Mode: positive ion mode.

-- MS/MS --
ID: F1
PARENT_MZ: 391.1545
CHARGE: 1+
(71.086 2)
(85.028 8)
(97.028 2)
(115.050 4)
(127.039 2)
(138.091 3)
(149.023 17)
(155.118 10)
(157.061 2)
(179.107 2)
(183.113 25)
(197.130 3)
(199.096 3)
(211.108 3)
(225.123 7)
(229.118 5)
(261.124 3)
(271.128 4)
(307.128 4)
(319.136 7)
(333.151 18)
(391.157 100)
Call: Small ions: 157.061 C6H9N2O3+, 155.118 C8H15N2O+, 138.091 C8H12NO+, 127.039 C6H7O3+, 115.050 C4H7N2O2+, 97.028 C5H5O2+, 85.028 C4H5O2+, 71.086 C5H11+. Formula: undetermined. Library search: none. Retention 2.5 min.

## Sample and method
Species: Homo sapiens
Instrument: Q Exactive
Preparation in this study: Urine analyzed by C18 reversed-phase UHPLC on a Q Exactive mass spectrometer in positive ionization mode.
Sample: material: urine; clinical group: type 1 diabetes; method: C18 RP-UHPLC positive mode, Q Exactive
Title: SEED Grants - - Urine
